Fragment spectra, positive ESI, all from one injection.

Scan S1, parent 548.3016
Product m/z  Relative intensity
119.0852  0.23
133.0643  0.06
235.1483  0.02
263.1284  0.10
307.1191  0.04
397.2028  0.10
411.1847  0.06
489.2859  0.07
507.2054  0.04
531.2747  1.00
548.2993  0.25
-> C33H42NO6+; most likely C33H38O6 as [M+NH4]+. No structure assigned. Estimated probability 0.90. Elutes at 2.3 min.
Annotated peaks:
- m/z 548.2993 C33H42NO6+ (precursor)
- m/z 531.2747 C33H39O6+ (loss of NH3)
- m/z 263.1284 C15H19O4+
- m/z 133.0643 C9H9O+
- m/z 119.0852 C9H11+

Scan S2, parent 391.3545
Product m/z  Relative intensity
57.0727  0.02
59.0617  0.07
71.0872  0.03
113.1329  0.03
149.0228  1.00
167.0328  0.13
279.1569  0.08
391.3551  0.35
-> Tentative composition C21H47N2O4+. Another ion of the same compound would help confirm this. Elutes at 2.3 min.

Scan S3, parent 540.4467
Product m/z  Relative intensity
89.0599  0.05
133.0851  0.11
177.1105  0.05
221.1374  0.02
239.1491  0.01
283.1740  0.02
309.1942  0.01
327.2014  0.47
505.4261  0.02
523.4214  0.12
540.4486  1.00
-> C28H62NO8+; most likely C28H58O8 as [M+NH4]+. No structure assigned. Estimated probability 0.87. Elutes at 2.4 min.
Annotated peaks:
- m/z 540.4486 C28H62NO8+ (precursor)
- m/z 523.4214 C28H59O8+ (loss of NH3)
- m/z 327.2014 C14H31O8+
- m/z 283.1740 C12H27O7+
Chance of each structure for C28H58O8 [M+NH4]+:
- CCCCCCCCCCCCCCOCCOCCOCCOCCOCCOCCOCCO: 0.26
- CCCCCCCCCCCCC(C)OCCOCCOCCOCCOCCOCCOCCO (in silico): 0.06
- not listed: 0.68

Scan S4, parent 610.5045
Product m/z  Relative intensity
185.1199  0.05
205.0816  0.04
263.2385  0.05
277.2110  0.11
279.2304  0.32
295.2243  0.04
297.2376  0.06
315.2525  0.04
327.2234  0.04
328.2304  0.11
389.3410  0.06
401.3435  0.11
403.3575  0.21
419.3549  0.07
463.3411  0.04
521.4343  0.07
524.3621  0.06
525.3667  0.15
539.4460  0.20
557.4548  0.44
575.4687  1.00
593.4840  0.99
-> Tentative composition C36H68NO6+. Another ion of the same compound would help confirm this. Estimated probability 0.57. Elutes at 2.4 min.
Annotated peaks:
- m/z 575.4687 C36H63O5+ (loss of H2O + NH3)
- m/z 557.4548 C36H61O4+ (loss of 2 H2O + NH3)
- m/z 539.4460 C36H59O3+ (loss of H9NO3)
- m/z 521.4343 C36H57O2+ (loss of H11NO4)
- m/z 403.3575 C27H47O2+
- m/z 389.3410 C26H45O2+
- m/z 315.2525 C18H35O4+
- m/z 279.2304 C18H31O2+

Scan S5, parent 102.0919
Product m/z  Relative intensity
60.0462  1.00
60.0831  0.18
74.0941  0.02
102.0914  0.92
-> Tentative composition C5H12NO+. Elutes at 2.4 min.

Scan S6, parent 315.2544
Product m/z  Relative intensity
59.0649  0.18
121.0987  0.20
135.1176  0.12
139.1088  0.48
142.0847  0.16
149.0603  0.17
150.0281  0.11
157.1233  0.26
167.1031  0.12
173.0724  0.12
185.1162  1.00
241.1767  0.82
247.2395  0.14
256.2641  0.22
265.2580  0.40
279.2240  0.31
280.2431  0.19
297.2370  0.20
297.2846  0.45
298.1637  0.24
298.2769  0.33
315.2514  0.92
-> [M+H]+ of C18H34O4; a weak lead is Dibutyl sebacate, CCCCOC(=O)CCCCCCCCC(=O)OCCCC or something close to it. Much of the strong signal is not assigned to this ion. Elutes at 2.4 min.

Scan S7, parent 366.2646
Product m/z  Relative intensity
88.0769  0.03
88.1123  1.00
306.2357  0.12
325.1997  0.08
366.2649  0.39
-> Tentative composition C21H36NO4+. This scan alone may not settle the call. Estimated probability 0.82. Elutes at 2.4 min.
Annotated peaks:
- m/z 366.2649 C21H36NO4+ (precursor)
- m/z 88.1123 C5H14N+

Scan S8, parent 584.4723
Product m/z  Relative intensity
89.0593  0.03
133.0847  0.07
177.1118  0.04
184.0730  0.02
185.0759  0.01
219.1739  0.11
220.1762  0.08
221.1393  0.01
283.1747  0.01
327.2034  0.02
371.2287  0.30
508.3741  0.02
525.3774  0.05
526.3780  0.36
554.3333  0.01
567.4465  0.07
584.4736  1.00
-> Ion formula C30H66NO9+; adduct and structure open. Estimated probability 0.96. Elutes at 2.4 min.
Annotated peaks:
- m/z 584.4736 C30H66NO9+ (precursor)
- m/z 567.4465 C30H63O9+ (loss of NH3)
- m/z 371.2287 C16H35O9+
- m/z 219.1739 C15H23O+
- m/z 177.1118 C8H17O4+
- m/z 133.0847 C6H13O3+
- m/z 89.0593 C4H9O2+

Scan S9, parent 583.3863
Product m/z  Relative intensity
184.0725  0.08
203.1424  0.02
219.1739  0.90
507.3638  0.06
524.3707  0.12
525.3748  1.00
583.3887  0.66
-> Tentative composition C33H51N4O5+. Elutes at 2.4 min.

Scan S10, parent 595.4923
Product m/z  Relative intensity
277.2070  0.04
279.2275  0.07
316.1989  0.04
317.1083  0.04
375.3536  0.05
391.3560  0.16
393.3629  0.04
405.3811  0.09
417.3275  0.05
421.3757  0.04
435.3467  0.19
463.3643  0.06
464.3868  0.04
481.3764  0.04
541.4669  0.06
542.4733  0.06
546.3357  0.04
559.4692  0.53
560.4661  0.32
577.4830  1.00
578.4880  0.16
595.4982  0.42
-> Tentative composition C36H67O6+. This spectrum alone may not be enough to confirm it. Estimated probability 0.64. Elutes at 2.4 min.
Annotated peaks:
- m/z 595.4982 C36H67O6+ (precursor)
- m/z 577.4830 C36H65O5+ (loss of H2O)
- m/z 559.4692 C36H63O4+ (loss of 2 H2O)
- m/z 435.3467 C27H47O4+ (loss of C9H20O2)
- m/z 391.3560 C26H47O2+

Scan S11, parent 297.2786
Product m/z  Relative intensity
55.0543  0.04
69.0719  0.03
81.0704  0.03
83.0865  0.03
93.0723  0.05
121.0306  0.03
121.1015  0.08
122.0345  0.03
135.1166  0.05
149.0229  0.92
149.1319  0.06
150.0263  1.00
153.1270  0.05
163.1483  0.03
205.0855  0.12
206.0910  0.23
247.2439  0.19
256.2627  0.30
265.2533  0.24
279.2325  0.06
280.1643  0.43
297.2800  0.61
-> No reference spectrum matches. No formula scored well. Losses from the precursor: CH4O to 265.2533. Elutes at 2.5 min.

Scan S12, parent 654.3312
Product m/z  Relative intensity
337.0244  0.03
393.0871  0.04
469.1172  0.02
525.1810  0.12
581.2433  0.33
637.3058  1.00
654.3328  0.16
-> [M+NH4]+ of C33H50O8P2; best candidate, uncertain: CC(C)(C)c1ccc(OP2(=O)OCC3(CO2)COP(=O)(Oc2ccc(C(C)(C)C)cc2C(C)(C)C)OC3)c(C(C)(C)C)c1. Estimated probability 0.63. Elutes at 2.5 min.
Annotated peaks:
- m/z 654.3328 C33H54NO8P2+ (precursor)
- m/z 637.3058 C33H51O8P2+ (loss of NH3)
- m/z 581.2433 C29H43O8P2+ (loss of C4H11N)
- m/z 525.1810 C25H35O8P2+ (loss of C8H19N)
Chance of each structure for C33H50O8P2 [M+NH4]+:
- CC(C)(C)c1ccc(OP2(=O)OCC3(CO2)COP(=O)(Oc2ccc(C(C)(C)C)cc2C(C)(C)C)OC3)c(C(C)(C)C)c1: 0.63
- not listed: 0.37

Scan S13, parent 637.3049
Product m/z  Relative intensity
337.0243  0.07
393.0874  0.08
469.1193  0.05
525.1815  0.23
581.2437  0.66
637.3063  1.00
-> Tentative composition C33H51O8P2+. Another ion of the same compound would help confirm this. Estimated probability 0.72. Elutes at 2.6 min.
Annotated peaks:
- m/z 637.3063 C33H51O8P2+ (precursor)
- m/z 581.2437 C29H43O8P2+ (loss of C4H8)
- m/z 525.1815 C25H35O8P2+ (loss of C8H16)
- m/z 469.1193 C21H27O8P2+ (loss of C12H24)
- m/z 393.0874 C15H23O8P2+

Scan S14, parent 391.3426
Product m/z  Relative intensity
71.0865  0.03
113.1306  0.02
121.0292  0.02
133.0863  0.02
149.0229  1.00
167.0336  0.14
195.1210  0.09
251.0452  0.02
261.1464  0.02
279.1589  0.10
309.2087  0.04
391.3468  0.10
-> Ion formula C22H47O5+; adduct and structure open. Another ion of the same compound would help confirm this. Elutes at 2.6 min.

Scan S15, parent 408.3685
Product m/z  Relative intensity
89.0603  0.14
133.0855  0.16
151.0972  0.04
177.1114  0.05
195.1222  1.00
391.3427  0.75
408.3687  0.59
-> [M+NH4]+ of C22H46O5; a weak lead is 2-[2-[2-(2-tetradecoxyethoxy)ethoxy]ethoxy]ethanol, CCCCCCCCCCCCCCOCCOCCOCCOCCO or something close to it. Estimated probability 0.51. Elutes at 2.6 min.
Annotated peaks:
- m/z 408.3687 C22H50NO5+ (precursor)
- m/z 391.3427 C22H47O5+ (loss of NH3)
- m/z 195.1222 C8H19O5+
Chance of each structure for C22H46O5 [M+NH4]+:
- 2-[2-[2-(2-tetradecoxyethoxy)ethoxy]ethoxy]ethanol, CCCCCCCCCCCCCCOCCOCCOCCOCCO: 0.51
- not listed: 0.49

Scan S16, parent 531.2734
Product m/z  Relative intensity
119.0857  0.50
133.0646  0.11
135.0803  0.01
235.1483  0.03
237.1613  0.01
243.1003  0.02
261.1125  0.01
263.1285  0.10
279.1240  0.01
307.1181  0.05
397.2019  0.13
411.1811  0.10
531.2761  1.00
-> Tentative composition C33H39O6+. Another ion of the same compound would help confirm this. Estimated probability 0.51. Elutes at 2.6 min.
Annotated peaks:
- m/z 531.2761 C33H39O6+ (precursor)
- m/z 411.1811 C24H27O6+ (loss of C9H12)
- m/z 397.2019 C24H29O5+ (loss of C9H10O)
- m/z 307.1181 C16H19O6+
- m/z 263.1285 C15H19O4+
- m/z 243.1003 C15H15O3+
- m/z 235.1483 C18H19+
- m/z 133.0646 C9H9O+
- m/z 119.0857 C9H11+

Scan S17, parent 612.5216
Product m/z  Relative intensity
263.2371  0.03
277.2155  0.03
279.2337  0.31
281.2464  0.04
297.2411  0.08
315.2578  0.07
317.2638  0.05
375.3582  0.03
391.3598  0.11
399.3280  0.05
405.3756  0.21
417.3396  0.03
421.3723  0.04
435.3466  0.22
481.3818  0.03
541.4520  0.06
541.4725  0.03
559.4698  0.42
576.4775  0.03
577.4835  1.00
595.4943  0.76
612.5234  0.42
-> C36H70NO6+; most likely C36H66O6 as [M+NH4]+. No structure assigned. Estimated probability 0.86. Elutes at 2.6 min.
Annotated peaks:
- m/z 612.5234 C36H70NO6+ (precursor)
- m/z 595.4943 C36H67O6+ (loss of NH3)
- m/z 577.4835 C36H65O5+ (loss of H2O + NH3)
- m/z 559.4698 C36H63O4+ (loss of 2 H2O + NH3)
- m/z 297.2411 C18H33O3+

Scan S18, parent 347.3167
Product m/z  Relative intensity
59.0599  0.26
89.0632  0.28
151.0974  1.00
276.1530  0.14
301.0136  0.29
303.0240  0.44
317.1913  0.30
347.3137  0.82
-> Tentative composition C20H43O4+. Elutes at 2.7 min.

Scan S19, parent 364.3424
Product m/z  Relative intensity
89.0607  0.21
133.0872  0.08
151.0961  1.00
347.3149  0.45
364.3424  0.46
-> Likely 2-[2-(2-tetradecoxyethoxy)ethoxy]ethanol, CCCCCCCCCCCCCCOCCOCCOCCO or a close isomer (C20H42O4, [M+NH4]+). Estimated probability 0.72. Elutes at 2.7 min.
Annotated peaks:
- m/z 364.3424 C20H46NO4+ (precursor)
- m/z 347.3149 C20H43O4+ (loss of NH3)
- m/z 151.0961 C6H15O4+
Chance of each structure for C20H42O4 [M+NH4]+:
- 2-[2-(2-tetradecoxyethoxy)ethoxy]ethanol, CCCCCCCCCCCCCCOCCOCCOCCO: 0.72
- not listed: 0.28

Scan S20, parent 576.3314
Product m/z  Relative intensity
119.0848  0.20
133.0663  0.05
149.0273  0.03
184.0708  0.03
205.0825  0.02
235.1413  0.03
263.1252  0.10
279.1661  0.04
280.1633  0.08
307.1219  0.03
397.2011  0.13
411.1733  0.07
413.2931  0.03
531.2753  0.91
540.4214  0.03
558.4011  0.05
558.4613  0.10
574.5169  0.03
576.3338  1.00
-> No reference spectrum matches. No formula scored well. Losses from the precursor: C2H7N to 531.2753. Fragments with one fitting formula: 119.0848 C9H11+. Elutes at 2.7 min.

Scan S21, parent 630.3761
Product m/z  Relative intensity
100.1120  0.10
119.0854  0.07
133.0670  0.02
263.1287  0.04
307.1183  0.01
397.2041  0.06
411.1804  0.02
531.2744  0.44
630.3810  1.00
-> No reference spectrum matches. No formula scored well. Fragments with one fitting formula: 119.0854 C9H11+, 100.1120 C6H14N+. Elutes at 2.7 min.

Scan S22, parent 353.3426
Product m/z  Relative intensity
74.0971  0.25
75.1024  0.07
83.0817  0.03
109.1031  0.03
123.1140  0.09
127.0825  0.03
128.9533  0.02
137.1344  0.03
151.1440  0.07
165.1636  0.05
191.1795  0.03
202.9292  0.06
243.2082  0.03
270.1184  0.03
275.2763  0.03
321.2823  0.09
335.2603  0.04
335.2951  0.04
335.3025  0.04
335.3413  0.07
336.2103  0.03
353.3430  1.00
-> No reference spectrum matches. No formula scored well. Fragments with one fitting formula: 165.1636 C12H21+, 74.0971 C4H12N+. Elutes at 2.8 min.

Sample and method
Sample origin: Homo sapiens
Study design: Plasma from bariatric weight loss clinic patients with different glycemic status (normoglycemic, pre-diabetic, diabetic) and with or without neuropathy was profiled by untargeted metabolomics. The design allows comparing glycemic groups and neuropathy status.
Sample: method: reversed-phase LC-MS positive mode QTOF; neuropathy: absent; material: plasma; clinical group: diabetic
Study: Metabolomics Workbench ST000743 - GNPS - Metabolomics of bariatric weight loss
